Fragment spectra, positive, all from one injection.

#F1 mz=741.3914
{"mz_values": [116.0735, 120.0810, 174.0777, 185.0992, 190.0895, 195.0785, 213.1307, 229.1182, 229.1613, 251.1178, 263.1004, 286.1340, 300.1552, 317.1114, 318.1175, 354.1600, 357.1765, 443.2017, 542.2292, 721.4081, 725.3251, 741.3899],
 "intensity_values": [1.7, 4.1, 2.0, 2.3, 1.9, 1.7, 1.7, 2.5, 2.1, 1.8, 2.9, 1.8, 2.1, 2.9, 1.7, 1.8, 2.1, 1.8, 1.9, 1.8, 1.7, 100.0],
 "ann": ["", "C8H10N+", "C8H8N5+", "", "", "", "", "", "", "C16H15N2O+", "", "", "", "", "", "", "", "", "", "", "", "C36H53N8O9+ (precursor)"]}
ID: [M+H]+ of C36H52N8O9; a weak lead is CCC(C)C(NC(=O)C1CCCN1C(=O)CNC(=O)C1CCCN1C(=O)C(N)Cc1ccccc1)C(=O)N1CCCC1C(=O)NC(CC(N)=O)C(=O)O or something close to it. This scan alone may not settle the call. Observed at 257 s.
Ranked candidates for C36H52N8O9 [M+H]+: CCC(C)C(NC(=O)C1CCCN1C(=O)CNC(=O)C1CCCN1C(=O)C(N)Cc1ccccc1)C(=O)N1CCCC1C(=O)NC(CC(N)=O)C(=O)O, p=0.62 | none of these, p=0.38

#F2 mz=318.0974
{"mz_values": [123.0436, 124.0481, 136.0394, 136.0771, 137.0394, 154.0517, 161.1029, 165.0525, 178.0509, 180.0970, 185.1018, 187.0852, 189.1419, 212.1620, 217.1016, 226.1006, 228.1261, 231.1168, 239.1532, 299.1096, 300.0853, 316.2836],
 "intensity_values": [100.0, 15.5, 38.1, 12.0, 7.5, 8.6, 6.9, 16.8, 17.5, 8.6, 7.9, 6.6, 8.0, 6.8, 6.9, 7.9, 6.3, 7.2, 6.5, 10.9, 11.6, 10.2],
 "ann": ["C7H7O2+", "", "C7H6NO2+", "", "", "", "", "", "C9H8NO3+", "", "", "", "", "", "", "", "", "", "", "", "C16H14NO5+", ""]}
ID: Likely formula C16H15NO6 ([M+H]+, ion C16H16NO6+). Observed at 249 s.
Ranked candidates for C16H15NO6 [M+H]+: O=C(CCc1ccc(O)c(O)c1)Nc1ccc(O)cc1C(=O)O, p=0.15 | O=C(CCc1ccc(O)cc1O)Nc1ccc(O)cc1C(=O)O, p=0.03 | none of these, p=0.82

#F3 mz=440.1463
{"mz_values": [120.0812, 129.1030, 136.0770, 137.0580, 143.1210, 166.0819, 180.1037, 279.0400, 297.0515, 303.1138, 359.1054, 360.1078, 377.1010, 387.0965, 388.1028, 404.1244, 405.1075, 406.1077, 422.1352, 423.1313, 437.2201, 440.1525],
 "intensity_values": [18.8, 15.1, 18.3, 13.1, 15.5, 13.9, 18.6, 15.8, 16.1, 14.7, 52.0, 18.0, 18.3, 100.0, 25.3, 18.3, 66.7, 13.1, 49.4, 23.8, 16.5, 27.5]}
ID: Mass differences fit H2O to 422.1352, H2O + NH3 to 405.1075, 2 H2O to 404.1244. Fragments with one fitting formula: 129.1030 C6H13N2O+, 120.0812 C8H10N+. Observed at 262 s.

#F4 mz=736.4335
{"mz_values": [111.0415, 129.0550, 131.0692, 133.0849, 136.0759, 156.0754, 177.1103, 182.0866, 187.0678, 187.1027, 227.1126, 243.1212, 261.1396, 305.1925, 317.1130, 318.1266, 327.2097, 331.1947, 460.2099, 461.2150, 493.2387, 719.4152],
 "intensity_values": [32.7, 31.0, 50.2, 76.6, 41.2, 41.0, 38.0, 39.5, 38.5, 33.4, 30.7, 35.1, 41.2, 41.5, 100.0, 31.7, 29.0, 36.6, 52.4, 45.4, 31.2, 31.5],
 "ann": ["", "C6H9O3+", "C6H11O3+", "C6H13O3+", "", "", "C8H17O4+", "", "", "", "C8H19O7+", "C12H19O5+", "", "", "", "C24H16N+", "C25H27+", "", "", "", "", ""]}
ID: Tentative composition C32H66NO17+. This scan alone may not settle the call. Observed at 257 s.

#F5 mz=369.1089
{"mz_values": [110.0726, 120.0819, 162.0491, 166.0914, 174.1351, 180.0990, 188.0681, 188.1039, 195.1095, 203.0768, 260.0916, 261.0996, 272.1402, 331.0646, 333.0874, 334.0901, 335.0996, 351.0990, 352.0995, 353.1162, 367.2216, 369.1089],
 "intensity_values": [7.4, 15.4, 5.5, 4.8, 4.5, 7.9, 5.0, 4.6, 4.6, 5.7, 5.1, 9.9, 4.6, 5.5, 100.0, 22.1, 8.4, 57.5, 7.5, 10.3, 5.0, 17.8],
 "ann": ["", "", "", "", "", "", "", "", "", "", "C14H14NO4+", "", "", "", "C19H13N2O4+", "", "", "C19H15N2O5+", "", "", "", "C19H17N2O6+ (precursor)"]}
ID: Tentative composition C19H17N2O6+. Observed at 243 s.
Ranked candidates for C19H16N2O6 [M+H]+: CCc1cc(-c2n[nH]c(C(=O)O)c2-c2ccc3c(c2)OCO3)c(O)cc1O, p=0.38 | none of these, p=0.62

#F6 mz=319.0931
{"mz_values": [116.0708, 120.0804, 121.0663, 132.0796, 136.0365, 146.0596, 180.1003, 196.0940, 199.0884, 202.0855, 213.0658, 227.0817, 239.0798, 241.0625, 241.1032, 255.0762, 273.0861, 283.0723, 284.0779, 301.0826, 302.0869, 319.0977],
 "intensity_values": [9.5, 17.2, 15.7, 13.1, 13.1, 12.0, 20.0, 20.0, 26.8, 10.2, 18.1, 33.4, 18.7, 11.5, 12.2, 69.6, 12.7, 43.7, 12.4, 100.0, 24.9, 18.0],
 "ann": ["C5H10NO2+", "C8H10N+", "", "C9H10N+", "", "C9H8NO+", "", "", "", "C12H12NO2+", "C12H9N2O2+", "C13H11N2O2+", "C14H11N2O2+", "", "", "C14H11N2O3+", "C14H13N2O4+", "C15H11N2O4+", "", "C15H13N2O5+", "", ""]}
ID: Likely formula C15H14N2O6 ([M+H]+, ion C15H15N2O6+). Observed at 255 s.

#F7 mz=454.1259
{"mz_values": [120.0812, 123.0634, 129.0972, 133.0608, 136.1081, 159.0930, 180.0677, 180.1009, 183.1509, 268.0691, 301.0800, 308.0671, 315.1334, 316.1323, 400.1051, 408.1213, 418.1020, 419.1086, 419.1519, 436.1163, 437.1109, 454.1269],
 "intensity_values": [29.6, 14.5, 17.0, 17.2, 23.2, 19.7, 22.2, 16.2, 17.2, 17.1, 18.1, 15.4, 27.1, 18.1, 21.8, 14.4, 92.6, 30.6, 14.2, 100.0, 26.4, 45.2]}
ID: Mass differences fit H2O to 436.1163, 2 H2O to 418.1020, CH2O2 to 408.1213, C6H10O4 to 308.0671. Fragments with one fitting formula: 120.0812 C8H10N+. Formula candidates: C22H20N3O8+, score 0.27. Observed at 254 s.

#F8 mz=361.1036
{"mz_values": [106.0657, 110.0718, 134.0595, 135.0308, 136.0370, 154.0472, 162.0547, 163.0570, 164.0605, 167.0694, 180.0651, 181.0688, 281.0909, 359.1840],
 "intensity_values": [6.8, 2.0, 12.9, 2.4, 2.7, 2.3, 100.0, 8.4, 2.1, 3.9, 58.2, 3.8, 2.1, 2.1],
 "ann": ["C7H8N+", "", "C8H8NO+", "", "", "", "C9H8NO2+", "", "", "", "C9H10NO3+", "", "", ""]}
ID: Likely formula C17H16N2O7 ([M+H]+, ion C17H17N2O7+). Observed at 246 s.

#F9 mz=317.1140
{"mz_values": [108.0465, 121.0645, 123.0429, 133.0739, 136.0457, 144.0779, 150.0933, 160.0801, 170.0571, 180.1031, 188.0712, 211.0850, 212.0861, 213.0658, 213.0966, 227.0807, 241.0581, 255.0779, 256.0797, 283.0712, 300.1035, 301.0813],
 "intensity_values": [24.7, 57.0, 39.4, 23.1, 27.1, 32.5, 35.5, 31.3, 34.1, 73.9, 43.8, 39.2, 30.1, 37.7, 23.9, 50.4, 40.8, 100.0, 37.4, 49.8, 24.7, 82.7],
 "ann": ["", "C8H9O+", "C7H7O2+", "", "", "", "", "", "", "", "C11H10NO2+", "C13H11N2O+", "", "C12H9N2O2+", "", "C13H11N2O2+", "", "C14H11N2O3+", "", "C15H11N2O4+", "", "C15H13N2O5+"]}
ID: Tentative composition C16H17N2O5+. This scan alone may not settle the call. Observed at 256 s.
Ranked candidates: COc1cc(-c2ncc(C=CC(=O)O)cn2)cc(OC)c1OC as [M+H]+, p=0.10 | C[N+](C)(C)c1ccc2c(c1)Oc1c(O)c(O)cc(C(=O)O)c1N2 as [M]+, p=0.03 | none of these, p=0.87

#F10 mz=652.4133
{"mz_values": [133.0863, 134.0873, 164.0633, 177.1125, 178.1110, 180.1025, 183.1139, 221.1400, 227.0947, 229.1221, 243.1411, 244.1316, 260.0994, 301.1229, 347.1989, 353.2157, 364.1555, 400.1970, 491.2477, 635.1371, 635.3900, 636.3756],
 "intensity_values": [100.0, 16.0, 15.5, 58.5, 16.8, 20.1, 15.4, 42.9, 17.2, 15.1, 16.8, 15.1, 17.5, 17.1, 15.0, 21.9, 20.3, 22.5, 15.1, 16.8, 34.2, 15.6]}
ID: Tentative composition C28H62NO15+. Observed at 252 s.

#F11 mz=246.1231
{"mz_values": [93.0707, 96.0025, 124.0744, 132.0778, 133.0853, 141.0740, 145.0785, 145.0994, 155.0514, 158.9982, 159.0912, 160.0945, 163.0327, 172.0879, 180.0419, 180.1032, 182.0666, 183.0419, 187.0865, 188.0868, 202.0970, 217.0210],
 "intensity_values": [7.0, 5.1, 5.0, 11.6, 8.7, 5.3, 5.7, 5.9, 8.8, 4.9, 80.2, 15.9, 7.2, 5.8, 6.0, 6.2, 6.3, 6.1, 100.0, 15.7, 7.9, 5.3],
 "ann": ["C7H9+", "", "C7H10NO+", "C4H10N3O2+", "", "", "", "", "", "", "C10H11N2+", "", "", "", "", "", "", "", "C11H11N2O+", "", "C11H12N3O+", ""]}
ID: Tentative composition C13H16N3O2+. Observed at 266 s.

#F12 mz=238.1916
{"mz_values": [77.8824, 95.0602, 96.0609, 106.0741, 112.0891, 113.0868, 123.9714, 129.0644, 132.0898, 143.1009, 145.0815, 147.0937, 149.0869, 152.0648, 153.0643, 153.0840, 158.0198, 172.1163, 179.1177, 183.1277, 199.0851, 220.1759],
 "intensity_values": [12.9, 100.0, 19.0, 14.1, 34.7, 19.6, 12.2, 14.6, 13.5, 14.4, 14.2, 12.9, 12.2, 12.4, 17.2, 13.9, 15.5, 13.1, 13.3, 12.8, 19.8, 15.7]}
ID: Tentative composition C13H24N3O+. Some main peaks are unassigned, so the spectrum may be mixed. Observed at 265 s.

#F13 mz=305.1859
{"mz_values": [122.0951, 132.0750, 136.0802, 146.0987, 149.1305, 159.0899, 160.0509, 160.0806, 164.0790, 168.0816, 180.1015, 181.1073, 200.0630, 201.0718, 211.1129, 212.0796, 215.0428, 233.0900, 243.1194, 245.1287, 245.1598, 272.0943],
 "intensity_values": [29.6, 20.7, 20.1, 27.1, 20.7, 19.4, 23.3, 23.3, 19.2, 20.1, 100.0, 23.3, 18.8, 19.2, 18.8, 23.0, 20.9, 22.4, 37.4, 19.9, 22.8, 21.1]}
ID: Tentative composition C17H25N2O3+. This scan alone may not settle the call. Some main peaks are unassigned, so the spectrum may be mixed. Observed at 255 s.

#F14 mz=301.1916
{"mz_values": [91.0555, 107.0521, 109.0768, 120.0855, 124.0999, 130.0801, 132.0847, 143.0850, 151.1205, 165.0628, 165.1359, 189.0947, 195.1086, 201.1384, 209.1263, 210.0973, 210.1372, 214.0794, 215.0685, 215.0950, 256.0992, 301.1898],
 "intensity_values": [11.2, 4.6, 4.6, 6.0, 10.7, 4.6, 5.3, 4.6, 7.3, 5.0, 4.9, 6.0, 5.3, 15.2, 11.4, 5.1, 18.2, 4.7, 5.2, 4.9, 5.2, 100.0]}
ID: Tentative composition C18H25N2O2+. Observed at 254 s.

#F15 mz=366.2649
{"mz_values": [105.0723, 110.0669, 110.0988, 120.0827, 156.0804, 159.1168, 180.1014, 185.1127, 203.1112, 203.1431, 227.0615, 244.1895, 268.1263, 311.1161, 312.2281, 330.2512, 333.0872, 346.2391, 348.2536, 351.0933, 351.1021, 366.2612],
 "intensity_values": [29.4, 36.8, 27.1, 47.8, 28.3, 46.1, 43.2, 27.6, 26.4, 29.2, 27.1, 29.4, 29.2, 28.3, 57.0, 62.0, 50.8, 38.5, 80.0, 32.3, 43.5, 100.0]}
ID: Ion formula C21H36NO4+; adduct and structure open. This scan alone may not settle the call. Some main peaks are unassigned, so the spectrum may be mixed. Observed at 257 s.

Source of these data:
Organisms in the study include: Homo sapiens, Rattus norvegicus
Mass spectrometer: maXis
Preparation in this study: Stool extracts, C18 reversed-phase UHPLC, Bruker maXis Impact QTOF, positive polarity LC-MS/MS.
Material: stool
Method: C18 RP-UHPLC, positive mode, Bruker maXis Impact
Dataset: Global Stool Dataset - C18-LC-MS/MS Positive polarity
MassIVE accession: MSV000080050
